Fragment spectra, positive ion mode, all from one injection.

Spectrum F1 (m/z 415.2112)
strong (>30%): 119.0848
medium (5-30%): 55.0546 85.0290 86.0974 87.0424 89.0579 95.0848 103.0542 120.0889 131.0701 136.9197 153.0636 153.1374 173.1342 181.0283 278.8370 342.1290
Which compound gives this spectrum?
Low-mass fragments fit 119.0848 C9H11+, 103.0542 C8H7+, 95.0848 C7H11+, 85.0290 C4H5O2+, 55.0546 C4H7+. Observed at 1.5 min.

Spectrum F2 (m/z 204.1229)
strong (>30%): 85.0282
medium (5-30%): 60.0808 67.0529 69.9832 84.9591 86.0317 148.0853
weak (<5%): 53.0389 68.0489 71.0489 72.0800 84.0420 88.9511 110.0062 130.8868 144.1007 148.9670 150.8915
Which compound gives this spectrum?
Ion formula C9H18NO4+; adduct and structure open. This scan alone may not settle the call. Estimated probability 0.98. Observed at 1.5 min.
Fragment ions: m/z 60.0808 C3H10N+ | m/z 68.0489 C4H6N+ | m/z 85.0282 C4H5O2+

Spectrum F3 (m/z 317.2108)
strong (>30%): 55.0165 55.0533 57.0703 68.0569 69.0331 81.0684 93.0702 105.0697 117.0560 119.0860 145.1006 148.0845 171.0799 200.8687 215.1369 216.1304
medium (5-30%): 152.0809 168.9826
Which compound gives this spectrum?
Likely formula C20H28O3 ([M+H]+, ion C20H29O3+). Observed at 1.5 min.

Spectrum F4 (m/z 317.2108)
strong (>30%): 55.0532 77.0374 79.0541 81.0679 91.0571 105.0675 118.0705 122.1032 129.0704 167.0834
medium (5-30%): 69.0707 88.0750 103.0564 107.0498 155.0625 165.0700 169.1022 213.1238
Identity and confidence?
Likely formula C20H28O3 ([M+H]+, ion C20H29O3+). Observed at 1.5 min.

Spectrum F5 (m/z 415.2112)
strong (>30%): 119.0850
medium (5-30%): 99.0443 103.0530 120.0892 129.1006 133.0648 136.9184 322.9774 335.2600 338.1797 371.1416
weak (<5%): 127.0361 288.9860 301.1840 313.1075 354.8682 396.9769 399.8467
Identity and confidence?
Best ion formula, uncertain: C24H31O6+. Estimated probability 0.85. Observed at 1.5 min.
Fragment ions: m/z 99.0443 C5H7O2+ | m/z 119.0850 C9H11+ | m/z 133.0648 C9H9O+ | m/z 313.1075 C18H17O5+

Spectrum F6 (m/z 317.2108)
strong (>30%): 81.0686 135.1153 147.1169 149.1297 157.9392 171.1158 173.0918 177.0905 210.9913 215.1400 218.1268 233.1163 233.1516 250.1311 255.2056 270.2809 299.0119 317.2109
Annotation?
Best ion formula, uncertain: C20H29O3+. Much of the strong signal is not assigned to this ion. Observed at 1.5 min.

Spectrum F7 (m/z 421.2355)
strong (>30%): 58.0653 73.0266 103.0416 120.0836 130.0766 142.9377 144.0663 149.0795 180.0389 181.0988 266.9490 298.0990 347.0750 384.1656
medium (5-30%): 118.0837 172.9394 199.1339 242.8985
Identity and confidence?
Low-mass fragments fit 144.0663 C6H10NO3+, 58.0653 C3H8N+. Observed at 1.5 min.

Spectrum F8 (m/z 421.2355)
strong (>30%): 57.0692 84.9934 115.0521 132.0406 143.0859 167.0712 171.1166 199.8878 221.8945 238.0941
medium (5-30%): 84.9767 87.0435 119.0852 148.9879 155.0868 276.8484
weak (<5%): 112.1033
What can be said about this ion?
Low-mass fragments fit 171.1166 C13H15+, 143.0859 C11H11+, 119.0852 C9H11+, 87.0435 C4H7O2+, 57.0692 C4H9+. Observed at 1.5 min.

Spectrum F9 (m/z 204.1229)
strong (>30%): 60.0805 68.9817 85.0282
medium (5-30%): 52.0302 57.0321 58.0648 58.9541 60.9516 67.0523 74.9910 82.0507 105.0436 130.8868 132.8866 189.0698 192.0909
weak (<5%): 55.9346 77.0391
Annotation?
Ion formula C9H18NO4+; adduct and structure open. Observed at 1.5 min.

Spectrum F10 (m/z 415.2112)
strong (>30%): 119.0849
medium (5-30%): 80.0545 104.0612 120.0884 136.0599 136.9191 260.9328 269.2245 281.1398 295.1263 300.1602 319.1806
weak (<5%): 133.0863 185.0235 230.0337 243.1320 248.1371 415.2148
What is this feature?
Likely formula C24H30O6 ([M+H]+, ion C24H31O6+). Estimated probability 0.73. Observed at 1.5 min.
Fragment ions: m/z 119.0849 C9H11+ | m/z 415.2148 precursor
Structure candidates for C24H30O6 [M+H]+, most likely first: Austinoneol, C=C1C2(C)CC3=C(C)C4(C=CC(=O)OC4(C)C)CCC3(C)C1(C(=O)OC)C(=O)C2O, p=0.19 | not listed, p=0.81

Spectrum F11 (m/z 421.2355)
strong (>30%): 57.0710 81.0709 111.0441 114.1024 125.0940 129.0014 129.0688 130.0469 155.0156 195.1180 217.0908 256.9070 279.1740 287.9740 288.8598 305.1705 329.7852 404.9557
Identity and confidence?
Low-mass fragments fit 114.1024 C5H12N3+, 111.0441 C6H7O2+. Observed at 1.5 min.

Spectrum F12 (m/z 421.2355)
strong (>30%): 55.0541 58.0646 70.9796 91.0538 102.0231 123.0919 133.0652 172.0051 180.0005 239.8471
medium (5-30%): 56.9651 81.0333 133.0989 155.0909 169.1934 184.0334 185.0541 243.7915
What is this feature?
Low-mass fragments fit 123.0919 C7H11N2+, 91.0538 C7H7+, 58.0646 C3H8N+, 55.0541 C4H7+. Observed at 1.5 min.

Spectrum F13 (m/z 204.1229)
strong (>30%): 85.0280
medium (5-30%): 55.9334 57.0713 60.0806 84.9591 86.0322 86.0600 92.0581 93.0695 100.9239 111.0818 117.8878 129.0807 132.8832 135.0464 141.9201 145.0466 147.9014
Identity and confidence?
Ion formula C9H18NO4+; adduct and structure open. Observed at 1.5 min.

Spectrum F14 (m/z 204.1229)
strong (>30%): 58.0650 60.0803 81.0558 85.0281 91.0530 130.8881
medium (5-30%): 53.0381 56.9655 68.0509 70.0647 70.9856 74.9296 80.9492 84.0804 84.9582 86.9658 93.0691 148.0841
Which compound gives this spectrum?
Ion formula C9H18NO4+; adduct and structure open. Observed at 1.5 min.

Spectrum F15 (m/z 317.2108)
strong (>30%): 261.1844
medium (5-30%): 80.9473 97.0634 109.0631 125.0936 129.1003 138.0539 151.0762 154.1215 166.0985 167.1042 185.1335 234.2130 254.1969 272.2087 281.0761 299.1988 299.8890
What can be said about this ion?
Losses from the precursor: H2O to 299.1988. Low-mass fragments fit 151.0762 C9H11O2+. Observed at 1.6 min.

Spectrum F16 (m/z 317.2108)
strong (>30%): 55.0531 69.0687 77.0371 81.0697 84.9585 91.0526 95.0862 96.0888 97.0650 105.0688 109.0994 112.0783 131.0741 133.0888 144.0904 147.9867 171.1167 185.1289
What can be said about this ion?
Ion formula C20H29O3+; adduct and structure open. Much of the strong signal is not assigned to this ion. Observed at 1.6 min.

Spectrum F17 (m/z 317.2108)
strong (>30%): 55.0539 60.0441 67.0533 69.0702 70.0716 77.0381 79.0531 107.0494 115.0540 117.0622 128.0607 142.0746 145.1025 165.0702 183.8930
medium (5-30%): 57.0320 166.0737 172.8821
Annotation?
Ion formula C20H29O3+; adduct and structure open. Observed at 1.6 min.

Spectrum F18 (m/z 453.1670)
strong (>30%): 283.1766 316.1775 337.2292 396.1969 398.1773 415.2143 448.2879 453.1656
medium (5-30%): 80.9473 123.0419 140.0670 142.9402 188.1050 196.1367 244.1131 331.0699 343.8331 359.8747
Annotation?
Best ion formula, uncertain: C24H30KO6+. This scan alone may not settle the call. Much of the strong signal is not assigned to this ion. Observed at 1.6 min.

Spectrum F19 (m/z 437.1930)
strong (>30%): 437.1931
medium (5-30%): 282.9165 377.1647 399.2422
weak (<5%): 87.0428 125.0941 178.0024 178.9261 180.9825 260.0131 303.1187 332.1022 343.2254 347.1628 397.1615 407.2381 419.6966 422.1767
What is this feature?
Best ion formula, uncertain: C24H30NaO6+. This scan alone may not settle the call. Observed at 1.6 min.

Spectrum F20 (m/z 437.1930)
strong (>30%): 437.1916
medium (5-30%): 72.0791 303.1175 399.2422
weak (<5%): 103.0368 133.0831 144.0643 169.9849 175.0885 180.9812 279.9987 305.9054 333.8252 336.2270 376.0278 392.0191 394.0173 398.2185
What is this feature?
Ion formula C24H30NaO6+; adduct and structure open. This scan alone may not settle the call. Observed at 1.6 min.

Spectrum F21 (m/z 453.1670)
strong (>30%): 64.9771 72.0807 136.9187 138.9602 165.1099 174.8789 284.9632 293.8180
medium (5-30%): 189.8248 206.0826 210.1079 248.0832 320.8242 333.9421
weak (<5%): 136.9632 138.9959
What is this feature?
Best ion formula, uncertain: C24H30KO6+. This scan alone may not settle the call. Much of the strong signal is not assigned to this ion. Observed at 1.6 min.

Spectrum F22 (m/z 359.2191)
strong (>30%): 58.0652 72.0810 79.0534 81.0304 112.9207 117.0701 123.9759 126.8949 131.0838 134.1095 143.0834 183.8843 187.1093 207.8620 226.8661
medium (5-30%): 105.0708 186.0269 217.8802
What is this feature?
Best ion formula, uncertain: C20H32NaO4+. Observed at 1.6 min.

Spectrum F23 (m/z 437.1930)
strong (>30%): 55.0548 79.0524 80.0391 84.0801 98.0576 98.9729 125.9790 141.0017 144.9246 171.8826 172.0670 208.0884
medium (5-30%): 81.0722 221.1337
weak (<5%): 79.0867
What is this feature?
Low-mass fragments fit 84.0801 C5H10N+, 55.0548 C4H7+. Observed at 1.6 min.

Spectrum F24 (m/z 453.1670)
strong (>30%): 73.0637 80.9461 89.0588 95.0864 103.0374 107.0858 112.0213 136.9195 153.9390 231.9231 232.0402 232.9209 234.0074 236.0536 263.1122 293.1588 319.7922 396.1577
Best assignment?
Best ion formula, uncertain: C24H30KO6+. This scan alone may not settle the call. Much of the strong signal is not assigned to this ion. Observed at 1.6 min.

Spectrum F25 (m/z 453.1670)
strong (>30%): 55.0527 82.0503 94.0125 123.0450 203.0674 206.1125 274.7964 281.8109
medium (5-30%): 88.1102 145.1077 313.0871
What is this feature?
Best ion formula, uncertain: C24H30KO6+. This scan alone may not settle the call. Much of the strong signal is not assigned to this ion. Observed at 1.6 min.

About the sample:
Sample origin: Tunicata
Instrument: 6545 Q-TOF LC/MS
Preparation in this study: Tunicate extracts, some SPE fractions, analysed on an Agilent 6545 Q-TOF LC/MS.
Material: tunicate
Method: Agilent 6545 Q-TOF LC/MS
Dataset: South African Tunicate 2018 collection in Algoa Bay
